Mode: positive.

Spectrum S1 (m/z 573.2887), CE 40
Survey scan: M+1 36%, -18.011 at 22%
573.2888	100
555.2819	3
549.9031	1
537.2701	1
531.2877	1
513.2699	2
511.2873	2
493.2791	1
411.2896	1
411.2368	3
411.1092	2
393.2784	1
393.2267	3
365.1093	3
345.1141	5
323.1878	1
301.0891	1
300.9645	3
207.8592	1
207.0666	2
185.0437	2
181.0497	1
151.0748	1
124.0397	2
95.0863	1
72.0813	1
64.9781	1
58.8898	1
Tentative composition C26H46NaO12+. Retention time: 5.6 min.

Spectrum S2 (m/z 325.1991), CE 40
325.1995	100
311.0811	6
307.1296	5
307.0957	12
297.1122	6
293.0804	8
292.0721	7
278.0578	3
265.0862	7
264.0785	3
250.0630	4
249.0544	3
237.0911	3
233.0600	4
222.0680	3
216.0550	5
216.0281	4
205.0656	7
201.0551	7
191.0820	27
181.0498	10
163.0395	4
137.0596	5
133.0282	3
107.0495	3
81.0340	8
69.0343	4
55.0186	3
Low-mass fragments fit 107.0495 C7H7O+, 81.0340 C5H5O+, 69.0343 C4H5O+, 55.0186 C3H3O+. The spectrum may be mixed. Retention time: 5.6 min.

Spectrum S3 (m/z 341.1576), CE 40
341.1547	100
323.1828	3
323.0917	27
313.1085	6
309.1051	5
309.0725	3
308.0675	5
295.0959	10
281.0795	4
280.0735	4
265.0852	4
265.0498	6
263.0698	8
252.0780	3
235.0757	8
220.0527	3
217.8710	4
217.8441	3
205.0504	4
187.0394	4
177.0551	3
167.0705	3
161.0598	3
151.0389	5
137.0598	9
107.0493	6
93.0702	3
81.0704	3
Probably not a sample metabolite as such: calcium adduct ion, CaC15H29N2O2S+. Estimated probability 0.52. The spectrum may be mixed. Retention time: 5.6 min.

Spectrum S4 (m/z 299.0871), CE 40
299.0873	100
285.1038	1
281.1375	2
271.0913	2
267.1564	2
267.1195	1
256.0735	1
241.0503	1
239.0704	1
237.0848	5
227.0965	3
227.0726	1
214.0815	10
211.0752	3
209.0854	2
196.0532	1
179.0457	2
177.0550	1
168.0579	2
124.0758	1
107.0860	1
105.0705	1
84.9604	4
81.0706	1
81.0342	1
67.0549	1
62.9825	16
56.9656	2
Low-mass fragments fit 124.0758 C7H10NO+, 107.0860 C8H11+, 105.0705 C8H9+, 81.0706 C6H9+, 81.0342 C5H5O+, 67.0549 C5H7+. The spectrum may be mixed. Retention time: 5.6 min.

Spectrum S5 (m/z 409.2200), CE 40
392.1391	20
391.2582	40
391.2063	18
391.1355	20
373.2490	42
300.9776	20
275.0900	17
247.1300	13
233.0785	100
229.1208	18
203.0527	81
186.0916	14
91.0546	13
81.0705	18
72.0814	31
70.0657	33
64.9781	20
Low-mass fragments fit 91.0546 C7H7+, 81.0705 C6H9+, 72.0814 C4H10N+, 70.0657 C4H8N+. Often a marker: 70.0657 (proline immonium); isomers are possible. The spectrum may be mixed. Retention time: 5.6 min.

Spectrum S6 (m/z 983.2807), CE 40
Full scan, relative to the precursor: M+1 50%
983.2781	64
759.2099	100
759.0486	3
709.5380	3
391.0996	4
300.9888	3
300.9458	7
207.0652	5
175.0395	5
Likely formula C45H52O23 ([M+Na]+, ion C45H52NaO23+). Likely class: Cinnamic acids and derivatives. Estimated probability 0.89. Retention time: 5.6 min.
Peak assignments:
- 175.0395 C10H7O3+
- 207.0652 C11H11O4+
- 759.2099 C34H40NaO18+
- 983.2781 C45H52NaO23+ (precursor)
Ranked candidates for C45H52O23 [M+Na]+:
- 0.29 COc1cc(C=CC(=O)OC2OC(COC3OC(CO)C(O)C(O)C3OC(=O)C=Cc3cc(OC)c(O)c(OC)c3)C(O)C(O)C2OC(=O)C=Cc2cc(OC)c(O)c(OC)c2)cc(OC)c1O
- 0.05 COc1cc(C=CC(=O)OCC2OC(OC3(CO)OC(CO)C(OC(=O)C=Cc4cc(OC)c(O)c(OC)c4)C3OC(=O)C=Cc3cc(OC)c(O)c(OC)c3)C(O)C(O)C2O)cc(OC)c1O
- 0.04 COc1cc(C=CC(=O)OCC2OC(OCC3OC(OC(=O)C=Cc4cc(OC)c(O)c(OC)c4)C(OC(=O)C=Cc4cc(OC)c(O)c(OC)c4)C(O)C3O)C(O)C(O)C2O)cc(OC)c1O
- 0.03 COc1cc(C=CC(=O)OCC2OC(OC3(CO)OC(COC(=O)C=Cc4cc(OC)c(O)c(OC)c4)C(O)C3OC(=O)C=Cc3cc(OC)c(O)c(OC)c3)C(O)C(O)C2O)cc(OC)c1O
- 0.59 other

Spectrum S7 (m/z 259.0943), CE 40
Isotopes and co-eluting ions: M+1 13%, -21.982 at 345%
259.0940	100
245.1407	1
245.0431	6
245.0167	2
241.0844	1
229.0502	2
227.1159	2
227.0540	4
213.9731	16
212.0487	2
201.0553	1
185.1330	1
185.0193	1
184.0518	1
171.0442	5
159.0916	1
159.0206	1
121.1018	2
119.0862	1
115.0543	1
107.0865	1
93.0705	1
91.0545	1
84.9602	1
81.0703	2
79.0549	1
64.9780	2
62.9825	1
Composition C13H16NaO4+; not identified further. Another ion of the same compound would help confirm this. Retention time: 5.6 min.

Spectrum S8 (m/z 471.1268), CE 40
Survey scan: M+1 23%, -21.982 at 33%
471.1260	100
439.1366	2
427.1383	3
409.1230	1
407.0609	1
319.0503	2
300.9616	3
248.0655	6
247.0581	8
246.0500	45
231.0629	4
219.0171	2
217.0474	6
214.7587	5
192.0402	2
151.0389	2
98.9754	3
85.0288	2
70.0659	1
Likely formula C22H24O10 ([M+Na]+, ion C22H24NaO10+). Estimated probability 0.87. Retention time: 5.6 min.
Peak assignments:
- 217.0474 C10H10NaO4+
- 231.0629 C11H12NaO4+
- 246.0500 C11H11NaO5+•
- 247.0581 C11H12NaO5+
- 248.0655 C11H13NaO5+•
- 427.1383 C21H24NaO8+
- 471.1260 C22H24NaO10+ (precursor)
Ranked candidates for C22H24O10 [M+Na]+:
- 0.22 COc1cc(C(=O)C(CO)Oc2c(OC)cc(C=CC(=O)O)cc2OC)cc(OC)c1O (in silico)
- 0.78 other

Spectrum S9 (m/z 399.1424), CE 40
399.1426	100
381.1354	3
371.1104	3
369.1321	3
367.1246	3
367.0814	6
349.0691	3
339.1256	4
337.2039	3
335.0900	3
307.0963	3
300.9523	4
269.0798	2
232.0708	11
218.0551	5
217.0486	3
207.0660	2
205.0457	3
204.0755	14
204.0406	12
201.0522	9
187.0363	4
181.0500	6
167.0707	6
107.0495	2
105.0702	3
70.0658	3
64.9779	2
Low-mass fragments fit 107.0495 C7H7O+, 105.0702 C8H9+, 70.0658 C4H8N+. Often a marker: 70.0658 (proline immonium); isomers are possible. Ranked ion formulas (unconfirmed): C21H20N4NaO3+ 0.11. The spectrum may be mixed. Retention time: 5.6 min.

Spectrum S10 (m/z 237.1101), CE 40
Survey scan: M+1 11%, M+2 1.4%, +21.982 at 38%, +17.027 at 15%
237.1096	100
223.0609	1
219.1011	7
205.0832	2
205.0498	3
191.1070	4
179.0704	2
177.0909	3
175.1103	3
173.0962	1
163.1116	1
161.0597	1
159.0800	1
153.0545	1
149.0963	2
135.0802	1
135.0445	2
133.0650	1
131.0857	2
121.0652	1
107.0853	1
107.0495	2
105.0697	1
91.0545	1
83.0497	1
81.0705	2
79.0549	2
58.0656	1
Likely formula C11H18O4 ([M+Na]+, ion C11H18NaO4+). This scan alone may not settle the call. Estimated probability 0.87. Retention time: 5.6 min.
Peak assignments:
- 79.0549 C6H7+
- 81.0705 C6H9+
- 83.0497 C5H7O+
- 91.0545 C7H7+
- 105.0697 C8H9+
- 107.0495 C7H7O+
- 107.0853 C8H11+
- 121.0652 C8H9O+
- 131.0857 C10H11+
- 133.0650 C9H9O+
- 135.0445 C8H7O2+
- 135.0802 C9H11O+
- 149.0963 C10H13O+
- 153.0545 C8H9O3+
- 159.0800 C11H11O+
- 163.1116 C11H15O+
- 175.1103 C10H16NaO+
- 177.0909 C11H13O2+
- 205.0832 C10H14NaO3+
- 237.1096 C11H18NaO4+ (precursor)

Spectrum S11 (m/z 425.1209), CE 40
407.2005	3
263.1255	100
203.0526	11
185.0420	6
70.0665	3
Tentative composition C21H22NaO8+. Another ion of the same compound would help confirm this. The spectrum may be mixed. Retention time: 5.6 min.

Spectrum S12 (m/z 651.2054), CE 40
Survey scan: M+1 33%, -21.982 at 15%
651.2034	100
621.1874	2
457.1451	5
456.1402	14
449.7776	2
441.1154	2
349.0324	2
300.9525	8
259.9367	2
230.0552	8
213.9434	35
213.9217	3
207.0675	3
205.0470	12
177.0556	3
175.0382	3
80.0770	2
Tentative composition C32H36NaO13+. This scan alone may not settle the call. Retention time: 5.6 min.

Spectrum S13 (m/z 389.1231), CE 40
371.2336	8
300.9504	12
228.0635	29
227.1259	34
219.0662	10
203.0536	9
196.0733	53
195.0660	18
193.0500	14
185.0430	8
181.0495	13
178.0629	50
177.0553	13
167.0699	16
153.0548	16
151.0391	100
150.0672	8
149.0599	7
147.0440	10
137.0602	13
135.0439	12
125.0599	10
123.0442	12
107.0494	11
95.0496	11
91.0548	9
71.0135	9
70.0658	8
Tentative composition C20H21O8+. Estimated probability 0.63. The spectrum may be mixed. Retention time: 5.6 min.
Peak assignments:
- 71.0135 C3H3O2+
- 91.0548 C7H7+
- 95.0496 C6H7O+
- 107.0494 C7H7O+
- 123.0442 C7H7O2+
- 125.0599 C7H9O2+
- 135.0439 C8H7O2+
- 137.0602 C8H9O2+
- 147.0440 C9H7O2+
- 149.0599 C9H9O2+
- 151.0391 C8H7O3+
- 153.0548 C8H9O3+
- 167.0699 C9H11O3+
- 177.0553 C10H9O3+
- 178.0629 C10H10O3+•
- 181.0495 C9H9O4+
- 193.0500 C10H9O4+
- 195.0660 C10H11O4+
- 196.0733 C10H12O4+•
- 219.0662 C12H11O4+
- 228.0635 C10H12O6+•

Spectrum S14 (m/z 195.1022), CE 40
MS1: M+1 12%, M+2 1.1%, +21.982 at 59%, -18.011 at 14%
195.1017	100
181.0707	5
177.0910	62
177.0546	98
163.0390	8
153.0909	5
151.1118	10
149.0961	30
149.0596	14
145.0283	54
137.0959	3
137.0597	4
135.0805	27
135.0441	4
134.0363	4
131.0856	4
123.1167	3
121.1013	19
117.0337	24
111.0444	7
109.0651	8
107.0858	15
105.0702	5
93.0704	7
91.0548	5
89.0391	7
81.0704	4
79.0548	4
Likely formula C11H14O3 ([M+H]+, ion C11H15O3+). Estimated probability 0.72. Retention time: 5.6 min.
Peak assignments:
- 79.0548 C6H7+
- 89.0391 C7H5+
- 91.0548 C7H7+
- 93.0704 C7H9+
- 105.0702 C8H9+
- 107.0858 C8H11+
- 109.0651 C7H9O+
- 111.0444 C6H7O2+
- 117.0337 C8H5O+
- 121.1013 C9H13+
- 131.0856 C10H11+
- 135.0441 C8H7O2+
- 135.0805 C9H11O+
- 149.0596 C9H9O2+
- 149.0961 C10H13O+
- 151.1118 C10H15O+
- 153.0909 C9H13O2+
- 177.0910 C11H13O2+
- 195.1017 C11H15O3+ (precursor)

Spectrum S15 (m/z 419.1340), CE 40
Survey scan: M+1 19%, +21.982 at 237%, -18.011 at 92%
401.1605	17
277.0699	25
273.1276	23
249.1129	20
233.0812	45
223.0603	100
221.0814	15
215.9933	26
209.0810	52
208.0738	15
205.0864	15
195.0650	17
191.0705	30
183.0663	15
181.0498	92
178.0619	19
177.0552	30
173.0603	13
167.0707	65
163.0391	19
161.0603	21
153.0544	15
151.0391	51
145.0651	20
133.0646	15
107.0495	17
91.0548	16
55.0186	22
Likely formula C21H22O9 ([M+H]+, ion C21H23O9+). Estimated probability 0.76. Retention time: 5.6 min.
Peak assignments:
- 55.0186 C3H3O+
- 91.0548 C7H7+
- 107.0495 C7H7O+
- 133.0646 C9H9O+
- 145.0651 C10H9O+
- 151.0391 C8H7O3+
- 153.0544 C8H9O3+
- 161.0603 C10H9O2+
- 163.0391 C9H7O3+
- 167.0707 C9H11O3+
- 173.0603 C11H9O2+
- 177.0552 C10H9O3+
- 181.0498 C9H9O4+
- 183.0663 C9H11O4+
- 191.0705 C11H11O3+
- 195.0650 C10H11O4+
- 205.0864 C12H13O3+
- 208.0738 C11H12O4+•
- 209.0810 C11H13O4+
- 221.0814 C12H13O4+
- 223.0603 C11H11O5+
- 233.0812 C13H13O4+
- 249.1129 C14H17O4+
- 273.1276 C20H17O+

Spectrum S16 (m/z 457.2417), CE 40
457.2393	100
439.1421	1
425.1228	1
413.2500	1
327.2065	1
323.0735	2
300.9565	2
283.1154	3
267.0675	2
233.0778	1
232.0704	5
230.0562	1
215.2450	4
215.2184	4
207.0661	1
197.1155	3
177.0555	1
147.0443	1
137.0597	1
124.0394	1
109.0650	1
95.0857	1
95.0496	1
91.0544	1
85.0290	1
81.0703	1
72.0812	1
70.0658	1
Low-mass fragments fit 124.0394 C6H6NO2+, 109.0650 C7H9O+, 95.0857 C7H11+, 95.0496 C6H7O+, 91.0544 C7H7+, 85.0290 C4H5O2+, 81.0703 C6H9+, 72.0812 C4H10N+, 70.0658 C4H8N+. Often a marker: 91.0544 (benzyl or tropylium), 70.0658 (proline immonium); isomers are possible. The spectrum may be mixed. Retention time: 5.6 min.

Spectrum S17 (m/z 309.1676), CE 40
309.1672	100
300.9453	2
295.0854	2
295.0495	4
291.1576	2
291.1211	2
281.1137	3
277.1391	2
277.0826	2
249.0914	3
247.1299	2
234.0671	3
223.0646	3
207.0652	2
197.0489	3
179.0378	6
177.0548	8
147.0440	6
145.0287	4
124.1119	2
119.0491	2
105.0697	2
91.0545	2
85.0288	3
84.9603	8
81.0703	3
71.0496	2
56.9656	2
Composition C15H26NaO5+; not identified further. This scan alone may not settle the call. The spectrum may be mixed. Retention time: 5.6 min.

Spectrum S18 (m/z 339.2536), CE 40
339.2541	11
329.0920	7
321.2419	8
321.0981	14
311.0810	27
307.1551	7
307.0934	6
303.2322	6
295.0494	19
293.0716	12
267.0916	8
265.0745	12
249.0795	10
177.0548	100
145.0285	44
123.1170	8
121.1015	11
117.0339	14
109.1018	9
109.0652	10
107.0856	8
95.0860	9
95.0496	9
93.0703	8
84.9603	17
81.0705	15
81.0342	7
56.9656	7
Composition C20H35O4+; not identified further. Another ion of the same compound would help confirm this. The spectrum may be mixed. Retention time: 5.6 min.

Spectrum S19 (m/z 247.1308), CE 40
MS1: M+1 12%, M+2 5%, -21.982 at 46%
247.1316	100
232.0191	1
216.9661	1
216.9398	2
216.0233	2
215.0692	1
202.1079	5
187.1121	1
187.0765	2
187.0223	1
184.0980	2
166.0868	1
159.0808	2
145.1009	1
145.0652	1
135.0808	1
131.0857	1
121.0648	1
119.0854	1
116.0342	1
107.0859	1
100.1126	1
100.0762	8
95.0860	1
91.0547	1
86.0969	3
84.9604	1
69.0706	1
Low-mass fragments fit 145.1009 C11H13+, 135.0808 C9H11O+, 119.0854 C9H11+, 116.0342 C4H6NO3+, 107.0859 C8H11+, 100.1126 C6H14N+, 100.0762 C5H10NO+, 95.0860 C7H11+, 91.0547 C7H7+, 86.0969 C5H12N+, 69.0706 C5H9+. Often a marker: 86.0969 (leucine or isoleucine immonium); isomers are possible. Retention time: 5.6 min.

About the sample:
Source: Triticum aestivum
Acquired on: Thermo Q Exactive HF-X Orbitrap
Strain: Zhengmai 7698
Material: grain
Method: positive polarity, C18
Extract: 80% methanol
This injection: sample source: wheat grains; cultivar: ZM7698
Study: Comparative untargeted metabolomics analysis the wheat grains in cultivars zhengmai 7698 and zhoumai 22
